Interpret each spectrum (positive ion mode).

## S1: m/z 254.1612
254.1612:1.000 (precursor)
237.1344:0.054 (C11H17N4O2+ (loss of NH3))
195.1128:0.951 (C10H15N2O2+ (loss of CH5N3))
194.1287:0.155 (C10H16N3O+ (loss of CH4N2O))
167.1179:0.081 (C9H15N2O+ (loss of C2H5N3O))
125.0711:0.032
Result: [M+H]+ of C11H19N5O2; a weak lead is Verpacamide A, NC(N)=NCCCC1NC(=O)C2CCCN2C1=O or something close to it. Retention time: 114 s.
Ranked candidates for C11H19N5O2 [M+H]+: Verpacamide A, NC(N)=NCCCC1NC(=O)C2CCCN2C1=O, p=0.60; something else, p=0.40

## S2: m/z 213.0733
213.0739:0.967 (precursor)
195.0765:0.118
181.0472:1.000 (C7H10NaO4+ (loss of CH4O))
151.0364:0.050 (C6H8NaO3+ (loss of C2H6O2))
125.0711:0.075
88.0759:0.099
Result: C8H14NaO5+; most likely C8H14O5 as [M+Na]+. No structure assigned. A better scan would help confirm this. Retention time: 110 s.

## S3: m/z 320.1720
320.1715:1.000 (precursor)
303.1446:0.160 (C15H19N4O3+ (loss of NH3))
261.1232:0.944 (C14H17N2O3+ (loss of CH5N3))
260.1390:0.030
233.1286:0.277 (C13H17N2O2+ (loss of C2H5N3O))
216.1029:0.041 (C13H14NO2+)
98.0601:0.061 (C5H8NO+)
Result: [M+H]+ of C15H21N5O3; a weak lead is N=C(N)NCCCC1NC(=O)C(Cc2ccc(O)cc2)NC1=O or something close to it. Retention time: 109 s.
Ranked candidates for C15H21N5O3 [M+H]+: N=C(N)NCCCC1NC(=O)C(Cc2ccc(O)cc2)NC1=O, p=0.67; something else, p=0.33

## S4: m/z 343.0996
343.1001:1.000 (precursor)
325.0892:0.240 (C13H18NaO8+ (loss of H2O))
311.0732:0.116 (C12H16NaO8+ (loss of CH4O))
295.1647:0.081
272.1041:0.018
185.0429:0.024 (C6H10NaO5+)
150.0915:0.088
Result: C13H20NaO9+; most likely C13H20O9 as [M+Na]+. No structure assigned. Retention time: 123 s.

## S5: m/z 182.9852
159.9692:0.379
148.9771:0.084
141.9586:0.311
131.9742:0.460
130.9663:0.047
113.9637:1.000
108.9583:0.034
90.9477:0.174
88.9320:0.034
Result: Reads as inorganic or metal-containing ion. Retention time: 112 s.

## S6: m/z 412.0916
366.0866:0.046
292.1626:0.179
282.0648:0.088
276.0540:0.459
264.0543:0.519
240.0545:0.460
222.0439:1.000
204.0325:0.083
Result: Ranked ion formulas (unconfirmed): C14H22NO11S+ (85% of fragment height); C17H19ClN3O7+ (83% of fragment height). Assuming C14H22NO11S+: fragments: 366.0866 C13H20NO9S+, 282.0648 C9H16NO7S+, 276.0540 C10H14NO6S+, 264.0543 C9H14NO6S+, 240.0545 C7H14NO6S+, 222.0439 C7H12NO5S+, 204.0325 C7H10NO4S+. Retention time: 117 s.

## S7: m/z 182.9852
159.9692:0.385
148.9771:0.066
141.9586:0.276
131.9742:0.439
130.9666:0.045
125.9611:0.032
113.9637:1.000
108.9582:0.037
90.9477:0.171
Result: Reads as inorganic or metal-containing ion. Retention time: 117 s.

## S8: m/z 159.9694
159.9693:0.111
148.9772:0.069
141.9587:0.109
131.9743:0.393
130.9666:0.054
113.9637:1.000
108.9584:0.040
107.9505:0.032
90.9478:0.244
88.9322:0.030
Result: Reads as inorganic or metal-containing ion. Retention time: 101 s.

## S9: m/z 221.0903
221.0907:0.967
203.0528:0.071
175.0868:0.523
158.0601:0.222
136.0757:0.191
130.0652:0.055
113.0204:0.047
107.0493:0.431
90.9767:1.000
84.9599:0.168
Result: Composition C9H14N2NaO3+; not identified further. This ion alone may not settle the call. Retention time: 131 s.

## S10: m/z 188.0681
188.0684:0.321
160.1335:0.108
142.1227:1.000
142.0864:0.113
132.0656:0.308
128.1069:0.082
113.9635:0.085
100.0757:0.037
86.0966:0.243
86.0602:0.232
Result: Low-mass fragments fit 132.0656 C5H10NO3+, 86.0602 C4H8NO+. Retention time: 108 s.

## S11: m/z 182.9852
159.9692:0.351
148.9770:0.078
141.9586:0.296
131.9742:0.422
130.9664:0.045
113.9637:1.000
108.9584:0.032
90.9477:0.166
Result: Reads as inorganic or metal-containing ion. Retention time: 128 s.

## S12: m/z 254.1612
254.1611:1.000 (precursor)
237.1347:0.059 (C11H17N4O2+ (loss of NH3))
195.1128:0.968 (C10H15N2O2+ (loss of CH5N3))
194.1288:0.129 (C10H16N3O+ (loss of CH4N2O))
167.1180:0.072 (C9H15N2O+ (loss of C2H5N3O))
125.0709:0.032
Result: [M+H]+ of C11H19N5O2; a weak lead is Verpacamide A, NC(N)=NCCCC1NC(=O)C2CCCN2C1=O or something close to it. Retention time: 130 s.
Ranked candidates for C11H19N5O2 [M+H]+: Verpacamide A, NC(N)=NCCCC1NC(=O)C2CCCN2C1=O, p=0.60; something else, p=0.40

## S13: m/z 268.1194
268.1183:0.483 (precursor)
232.0970:0.349 (C13H14NO3+ (loss of 2 H2O))
222.1127:0.976 (C12H16NO3+ (loss of CH2O2))
208.0974:0.175 (C11H14NO3+ (loss of C2H4O2))
186.0914:0.281 (C12H12NO+ (loss of CH6O4))
166.0861:0.401 (C9H12NO2+)
162.0918:0.377 (C10H12NO+)
136.0618:1.000
132.0806:0.223 (C9H10N+)
120.0808:0.451 (C8H10N+)
Result: C13H18NO5+; most likely C13H17NO5 as [M+H]+. No structure assigned. Retention time: 129 s.

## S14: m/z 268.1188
268.1184:0.429 (precursor)
232.0968:0.124 (C13H14NO3+ (loss of 2 H2O))
222.1126:1.000 (C12H16NO3+ (loss of CH2O2))
208.0969:0.200 (C11H14NO3+ (loss of C2H4O2))
166.0863:0.481 (C9H12NO2+)
162.0914:0.347 (C10H12NO+)
144.0808:0.139 (C10H10N+)
136.0617:0.568
132.0807:0.172 (C9H10N+)
120.0807:0.467 (C8H10N+)
Result: C13H18NO5+; most likely C13H17NO5 as [M+H]+. No structure assigned. Retention time: 118 s.

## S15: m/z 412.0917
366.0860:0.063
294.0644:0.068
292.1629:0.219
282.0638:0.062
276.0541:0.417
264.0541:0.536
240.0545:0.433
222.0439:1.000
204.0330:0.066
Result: Ranked ion formulas (unconfirmed): C14H22NO11S+ (87% of fragment height); C17H19ClN3O7+ (87% of fragment height). Assuming C14H22NO11S+: main product ions: 366.0860 C13H20NO9S+, 294.0644 C10H16NO7S+, 282.0638 C9H16NO7S+, 276.0541 C10H14NO6S+, 264.0541 C9H14NO6S+, 240.0545 C7H14NO6S+, 222.0439 C7H12NO5S+, 204.0330 C7H10NO4S+. Retention time: 122 s.

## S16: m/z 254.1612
254.1612:1.000 (precursor)
237.1347:0.064 (C11H17N4O2+ (loss of NH3))
195.1128:0.938 (C10H15N2O2+ (loss of CH5N3))
194.1288:0.139 (C10H16N3O+ (loss of CH4N2O))
167.1182:0.073 (C9H15N2O+ (loss of C2H5N3O))
125.0710:0.033
Result: [M+H]+ of C11H19N5O2; a weak lead is Verpacamide A, NC(N)=NCCCC1NC(=O)C2CCCN2C1=O or something close to it. Retention time: 120 s.
Ranked candidates for C11H19N5O2 [M+H]+: Verpacamide A, NC(N)=NCCCC1NC(=O)C2CCCN2C1=O, p=0.60; something else, p=0.40

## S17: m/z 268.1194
268.1193:0.335 (precursor)
222.1126:1.000 (C12H16NO3+ (loss of CH2O2))
208.0968:0.185 (C11H14NO3+ (loss of C2H4O2))
204.1019:0.097 (C12H14NO2+ (loss of CH2O2 + H2O))
166.0863:0.455 (C9H12NO2+)
162.0914:0.359 (C10H12NO+)
144.0808:0.162 (C10H10N+)
136.0617:0.756
132.0807:0.158 (C9H10N+)
120.0808:0.512 (C8H10N+)
Result: C13H18NO5+; most likely C13H17NO5 as [M+H]+. No structure assigned. Retention time: 108 s.

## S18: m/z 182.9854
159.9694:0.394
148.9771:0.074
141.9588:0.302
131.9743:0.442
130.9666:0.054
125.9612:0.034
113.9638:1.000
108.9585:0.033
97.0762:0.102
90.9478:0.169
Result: Reads as inorganic or metal-containing ion. Retention time: 101 s.

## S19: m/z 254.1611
254.1612:1.000 (precursor)
237.1345:0.052 (C11H17N4O2+ (loss of NH3))
195.1128:1.000 (C10H15N2O2+ (loss of CH5N3))
194.1288:0.147 (C10H16N3O+ (loss of CH4N2O))
167.1178:0.064 (C9H15N2O+ (loss of C2H5N3O))
125.0708:0.034
Result: [M+H]+ of C11H19N5O2; a weak lead is Verpacamide A, NC(N)=NCCCC1NC(=O)C2CCCN2C1=O or something close to it. Class: Carboxylic acids and derivatives. Retention time: 109 s.
Ranked candidates for C11H19N5O2 [M+H]+: Verpacamide A, NC(N)=NCCCC1NC(=O)C2CCCN2C1=O, p=0.60; something else, p=0.40

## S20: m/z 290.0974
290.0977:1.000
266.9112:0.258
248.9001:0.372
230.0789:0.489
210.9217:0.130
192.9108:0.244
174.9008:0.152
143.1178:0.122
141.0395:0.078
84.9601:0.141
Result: No annotation. Retention time: 116 s.

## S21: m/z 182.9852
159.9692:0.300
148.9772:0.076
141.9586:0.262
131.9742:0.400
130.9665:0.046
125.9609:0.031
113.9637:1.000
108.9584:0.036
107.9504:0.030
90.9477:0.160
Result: Reads as inorganic or metal-containing ion. Retention time: 122 s.

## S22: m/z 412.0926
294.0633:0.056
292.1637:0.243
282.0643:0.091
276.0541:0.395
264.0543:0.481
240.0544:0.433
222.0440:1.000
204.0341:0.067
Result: No confident match or formula. Retention time: 106 s.

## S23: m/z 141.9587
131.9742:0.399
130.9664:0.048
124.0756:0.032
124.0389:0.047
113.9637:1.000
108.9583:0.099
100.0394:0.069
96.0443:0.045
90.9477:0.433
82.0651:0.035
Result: Reads as inorganic or metal-containing ion. Retention time: 133 s.

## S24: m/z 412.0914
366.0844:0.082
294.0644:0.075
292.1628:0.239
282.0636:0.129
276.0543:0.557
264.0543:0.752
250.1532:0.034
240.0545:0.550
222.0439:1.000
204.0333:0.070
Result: Ranked ion formulas (unconfirmed): C14H22NO11S+ (81% of fragment height); C17H19ClN3O7+ (81% of fragment height). Assuming C14H22NO11S+: fragment formulas: 366.0844 C13H20NO9S+, 294.0644 C10H16NO7S+, 282.0636 C9H16NO7S+, 276.0543 C10H14NO6S+, 264.0543 C9H14NO6S+, 240.0545 C7H14NO6S+, 222.0439 C7H12NO5S+, 204.0333 C7H10NO4S+. Retention time: 128 s.

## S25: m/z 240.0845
240.0844:1.000 (precursor)
212.0933:0.027
208.0604:0.118
152.0704:0.029 (C8H10NO2+ (loss of CH5NaO3))
151.1616:0.020
148.0369:0.609 (C6H7NNaO2+ (loss of C3H8O3))
136.0516:0.018
79.0848:0.019
Result: Tentative composition C9H15NNaO5+. This ion alone may not settle the call. Retention time: 129 s.

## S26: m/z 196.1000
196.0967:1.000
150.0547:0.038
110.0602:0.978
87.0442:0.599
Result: Ranked ion formulas (unconfirmed): C7H18NO3S+ (61% of fragment height). Assuming C7H18NO3S+: fragment formulas: 110.0602 C6H8NO+, 87.0442 C4H7O2+. Retention time: 100 s.

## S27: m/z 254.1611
254.1612:1.000 (precursor)
237.1349:0.062 (C11H17N4O2+ (loss of NH3))
195.1128:0.928 (C10H15N2O2+ (loss of CH5N3))
194.1288:0.178 (C10H16N3O+ (loss of CH4N2O))
167.1183:0.070 (C9H15N2O+ (loss of C2H5N3O))
Result: [M+H]+ of C11H19N5O2; a weak lead is Verpacamide A, NC(N)=NCCCC1NC(=O)C2CCCN2C1=O or something close to it. Retention time: 103 s.
Ranked candidates for C11H19N5O2 [M+H]+: Verpacamide A, NC(N)=NCCCC1NC(=O)C2CCCN2C1=O, p=0.60; something else, p=0.40

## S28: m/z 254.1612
254.1611:1.000 (precursor)
237.1345:0.064 (C11H17N4O2+ (loss of NH3))
195.1127:0.956 (C10H15N2O2+ (loss of CH5N3))
194.1287:0.128 (C10H16N3O+ (loss of CH4N2O))
167.1179:0.079 (C9H15N2O+ (loss of C2H5N3O))
Result: [M+H]+ of C11H19N5O2; a weak lead is Verpacamide A, NC(N)=NCCCC1NC(=O)C2CCCN2C1=O or something close to it. Retention time: 125 s.
Ranked candidates for C11H19N5O2 [M+H]+: Verpacamide A, NC(N)=NCCCC1NC(=O)C2CCCN2C1=O, p=0.60; something else, p=0.40

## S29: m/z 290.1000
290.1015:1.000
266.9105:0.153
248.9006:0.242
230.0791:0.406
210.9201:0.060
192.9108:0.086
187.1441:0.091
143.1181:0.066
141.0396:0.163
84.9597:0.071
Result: Tentative composition C13H17NNaO5+. This ion alone may not settle the call. Retention time: 113 s.

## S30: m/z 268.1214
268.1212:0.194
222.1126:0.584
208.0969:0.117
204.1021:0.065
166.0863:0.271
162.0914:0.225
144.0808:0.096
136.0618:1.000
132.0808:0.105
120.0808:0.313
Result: Low-mass fragments fit 144.0808 C10H10N+, 136.0618 C5H6N5+, 132.0808 C9H10N+, 120.0808 C8H10N+. Retention time: 104 s.

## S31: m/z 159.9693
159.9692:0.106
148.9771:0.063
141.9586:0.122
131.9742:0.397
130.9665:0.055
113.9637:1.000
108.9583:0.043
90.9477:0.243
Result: Reads as inorganic or metal-containing ion. Retention time: 113 s.

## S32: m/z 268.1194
268.1187:0.427 (precursor)
232.0967:0.172 (C13H14NO3+ (loss of 2 H2O))
222.1126:1.000 (C12H16NO3+ (loss of CH2O2))
208.0967:0.157 (C11H14NO3+ (loss of C2H4O2))
186.0912:0.165 (C12H12NO+ (loss of CH6O4))
166.0863:0.398 (C9H12NO2+)
162.0914:0.352 (C10H12NO+)
136.0618:0.788
132.0809:0.196 (C9H10N+)
120.0807:0.519 (C8H10N+)
Result: C13H18NO5+; most likely C13H17NO5 as [M+H]+. No structure assigned. Retention time: 123 s.

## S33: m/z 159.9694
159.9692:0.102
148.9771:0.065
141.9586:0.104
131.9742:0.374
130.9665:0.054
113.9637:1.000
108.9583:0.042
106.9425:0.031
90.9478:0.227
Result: Reads as inorganic or metal-containing ion. Retention time: 121 s.

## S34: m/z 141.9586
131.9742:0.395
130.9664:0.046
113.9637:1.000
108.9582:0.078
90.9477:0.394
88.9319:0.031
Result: Reads as inorganic or metal-containing ion. Retention time: 125 s.

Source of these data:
Mass spectrometer: Q-Exactive
Study design: Interaction between the fungus Fusarium culmorum and the bacterium Serratia plymuthica grown on PDA agar plates. Extracts from the interaction zone are compared with the monocultures and the medium alone using untargeted metabolomics.
Preparation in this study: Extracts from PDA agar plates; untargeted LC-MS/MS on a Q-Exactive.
Run details: medium: PDA agar; run type: medium control
Study: Fusarium - Serratia Interaction
MassIVE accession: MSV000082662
